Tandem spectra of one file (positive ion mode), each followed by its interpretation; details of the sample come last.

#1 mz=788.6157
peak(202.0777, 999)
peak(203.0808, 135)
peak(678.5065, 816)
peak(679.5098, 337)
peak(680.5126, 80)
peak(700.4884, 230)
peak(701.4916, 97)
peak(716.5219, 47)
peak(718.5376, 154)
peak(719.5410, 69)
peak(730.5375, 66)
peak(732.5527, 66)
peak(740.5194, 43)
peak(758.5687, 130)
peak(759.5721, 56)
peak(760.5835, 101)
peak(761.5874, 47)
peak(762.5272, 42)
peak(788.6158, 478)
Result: Lipid PC 36:1 (C44H86NO8P, [M+H]+); chains and positions are not fixed. A better scan would help confirm this.
Peak formulas, by exact mass: 678.5065 C36H73NO8P+; 716.5219 C39H75NO8P+ (C5H12 lost); 718.5376 C39H77NO8P+ (C5H10 lost); 730.5375 C40H77NO8P+ (C4H10 lost); 732.5527 C40H79NO8P+ (C4H8 lost); 758.5687 C42H81NO8P+ (C2H6 lost); 760.5835 C42H83NO8P+ (C2H4 lost); 788.6158 C44H87NO8P+ precursor

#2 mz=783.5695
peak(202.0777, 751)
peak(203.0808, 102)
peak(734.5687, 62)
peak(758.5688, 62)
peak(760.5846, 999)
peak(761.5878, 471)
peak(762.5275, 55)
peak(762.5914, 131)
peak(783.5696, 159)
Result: Ion formula probably C42H82NNaO8P+. What was isolated is the M+1 isotope of that ion.

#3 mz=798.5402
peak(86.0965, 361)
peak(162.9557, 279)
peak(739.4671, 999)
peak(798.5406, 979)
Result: Tentatively the lipid PC 34:1 (C42H82NO8P, [M+K]+).
Peak formulas, by exact mass: 86.0965 C5H12N+; 162.9557 C2H5KO4P+; 739.4671 C39H73KO8P+ (C3H9N lost); 798.5406 C42H82KNO8P+ precursor

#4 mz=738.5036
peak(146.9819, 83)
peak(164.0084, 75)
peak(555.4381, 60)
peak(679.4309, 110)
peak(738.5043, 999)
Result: Ion C39H74NNaO8P+, likely [M+Na]+ of C39H74NO8P; structure open.
Peak formulas, by exact mass: 146.9819 C2H5NaO4P+; 164.0084 C2H8NNaO4P+; 679.4309 C36H65NaO8P+ (C3H9N lost); 738.5043 C39H74NNaO8P+ precursor

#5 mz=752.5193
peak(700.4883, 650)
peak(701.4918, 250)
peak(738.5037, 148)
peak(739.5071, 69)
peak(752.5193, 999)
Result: Ion C40H76NNaO8P+, likely [M+Na]+ of C40H76NO8P; structure open. A better scan would help confirm this.
Peak formulas, by exact mass: 700.4883 C36H72NNaO8P+ (C4H4 lost); 738.5037 C39H74NNaO8P+ (CH2 lost); 752.5193 C40H76NNaO8P+ precursor

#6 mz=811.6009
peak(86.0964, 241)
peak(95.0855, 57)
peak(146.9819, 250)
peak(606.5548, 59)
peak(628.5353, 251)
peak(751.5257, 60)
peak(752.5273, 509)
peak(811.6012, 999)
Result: Ion formula probably C44H86NNaO8P+. Class: Glycerophospholipids. What was isolated is the M+1 isotope of that ion.

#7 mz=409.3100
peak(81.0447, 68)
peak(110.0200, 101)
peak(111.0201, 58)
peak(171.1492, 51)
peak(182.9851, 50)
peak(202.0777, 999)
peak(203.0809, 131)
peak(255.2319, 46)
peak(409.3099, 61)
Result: Ion formula probably C28H41O2+. May be an in-source fragment.

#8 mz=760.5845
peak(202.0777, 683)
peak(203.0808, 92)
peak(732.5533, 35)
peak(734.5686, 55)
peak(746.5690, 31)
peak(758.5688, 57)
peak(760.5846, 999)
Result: Ion C42H83NO8P+, likely [M+H]+ of C42H82NO8P; structure open. Class: Glycerophospholipids. A better scan would help confirm this.
Peak formulas, by exact mass: 732.5533 C40H79NO8P+ (C2H4 lost); 734.5686 C40H81NO8P+ (C2H2 lost); 746.5690 C41H81NO8P+ (CH2 lost); 760.5846 C42H83NO8P+ precursor

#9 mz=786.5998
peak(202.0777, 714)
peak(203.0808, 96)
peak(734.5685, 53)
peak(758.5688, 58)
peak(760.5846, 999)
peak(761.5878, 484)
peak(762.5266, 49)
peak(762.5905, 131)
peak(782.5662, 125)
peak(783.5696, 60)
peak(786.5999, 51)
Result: Ion formula C44H85NO8P+; adduct and structure open. Class: Glycerophospholipids. A better scan would help confirm this.
Peak formulas, by exact mass: 734.5685 C40H81NO8P+ (C4H4 lost); 758.5688 C42H81NO8P+ (C2H4 lost); 760.5846 C42H83NO8P+ (C2H2 lost); 786.5999 C44H85NO8P+ precursor

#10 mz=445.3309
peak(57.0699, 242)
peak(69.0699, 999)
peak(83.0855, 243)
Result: Ion formula C28H45O4+; adduct and structure open.
Peak formulas, by exact mass: 57.0699 C4H9+; 69.0699 C5H9+; 83.0855 C6H11+

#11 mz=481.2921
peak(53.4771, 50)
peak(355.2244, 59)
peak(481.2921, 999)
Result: Ion C28H42NaO5+, likely [M+Na]+ of C28H42O5; structure open. Class: Prenol lipids. This ion alone may not settle the call.
Peak formulas, by exact mass: 355.2244 C21H32NaO3+; 481.2921 C28H42NaO5+ precursor

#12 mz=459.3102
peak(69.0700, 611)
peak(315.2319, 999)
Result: Ion C28H43O5+, likely [M+H]+ of C28H42O5; structure open. Class: Prenol lipids. A better scan would help confirm this.
Peak formulas, by exact mass: 69.0700 C5H9+; 315.2319 C21H31O2+
Ranked candidates for C28H42O5 [M+H]+: Chaxine B, CC(C)C(C)C=CC(C)C1CCC2C(=CC(=O)OC3(C)CCC(O)CC3=O)C(=O)CCC21C: 37%; CC(C)C(C)C=CC(C)C1CCC2C(=CC(=O)OC3CCC(C)(O)C(=O)C3)C(=O)CCC21C: 14%; none of these: 49%

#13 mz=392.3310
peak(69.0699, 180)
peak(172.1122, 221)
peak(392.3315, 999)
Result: Ion formula probably C28H42N+.
Peak formulas, by exact mass: 69.0699 C5H9+; 172.1122 C12H14N+; 392.3315 C28H42N+ precursor
Ranked candidates for C28H41N [M+H]+: CC(C)C(C)C=CC(C)C1CCC2C3=C(CCC21C)C1(C)CCC(=N)C=C1C=C3 (in silico): 12%; none of these: 88%

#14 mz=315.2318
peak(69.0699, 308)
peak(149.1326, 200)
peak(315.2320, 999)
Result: Ion formula C21H31O2+; adduct and structure open.
Peak formulas, by exact mass: 69.0699 C5H9+; 149.1326 C11H17+; 315.2320 C21H31O2+ precursor

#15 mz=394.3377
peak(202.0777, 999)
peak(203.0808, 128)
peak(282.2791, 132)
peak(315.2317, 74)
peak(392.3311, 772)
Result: Ion formula probably C28H42N+. What was isolated is the M+2 isotope of that ion.

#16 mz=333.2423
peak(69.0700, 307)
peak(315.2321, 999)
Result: Ion formula C21H33O3+; adduct and structure open.
Peak formulas, by exact mass: 69.0700 C5H9+; 315.2321 C21H31O2+ (H2O lost)

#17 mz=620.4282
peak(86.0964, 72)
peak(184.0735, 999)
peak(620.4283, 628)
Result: Probably PC 24:1, C32H62NO8P, as [M+H]+.
Peak formulas, by exact mass: 86.0964 C5H12N+; 184.0735 C5H15NO4P+; 620.4283 C32H63NO8P+ precursor

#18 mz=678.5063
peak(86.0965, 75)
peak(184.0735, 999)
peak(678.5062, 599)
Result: Ion C36H73NO8P+, likely [M+H]+ of C36H72NO8P; structure open. Class: Glycerophospholipids.
Peak formulas, by exact mass: 86.0965 C5H12N+; 184.0735 C5H15NO4P+; 678.5062 C36H73NO8P+ precursor

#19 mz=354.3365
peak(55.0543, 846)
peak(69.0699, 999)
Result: Ion formula C22H44NO2+; adduct and structure open. A better scan would help confirm this.
Peak formulas, by exact mass: 55.0543 C4H7+; 69.0699 C5H9+

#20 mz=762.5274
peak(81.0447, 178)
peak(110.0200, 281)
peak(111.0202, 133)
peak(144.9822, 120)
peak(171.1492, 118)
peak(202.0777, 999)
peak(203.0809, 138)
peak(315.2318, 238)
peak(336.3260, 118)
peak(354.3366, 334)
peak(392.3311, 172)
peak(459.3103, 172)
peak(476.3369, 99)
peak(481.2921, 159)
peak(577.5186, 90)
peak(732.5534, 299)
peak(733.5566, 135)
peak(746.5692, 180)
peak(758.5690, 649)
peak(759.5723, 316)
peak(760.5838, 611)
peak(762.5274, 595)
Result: Ion formula C40H77NO10P+; adduct and structure open. A better scan would help confirm this.

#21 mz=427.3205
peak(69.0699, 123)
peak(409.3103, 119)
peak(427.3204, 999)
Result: Ion formula C28H43O3+; adduct and structure open.
Peak formulas, by exact mass: 69.0699 C5H9+; 409.3103 C28H41O2+ (H2O lost); 427.3204 C28H43O3+ precursor

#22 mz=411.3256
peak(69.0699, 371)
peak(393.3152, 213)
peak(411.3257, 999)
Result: Ion formula C28H43O2+; adduct and structure open.
Peak formulas, by exact mass: 69.0699 C5H9+; 393.3152 C28H41O+ (H2O lost); 411.3257 C28H43O2+ precursor
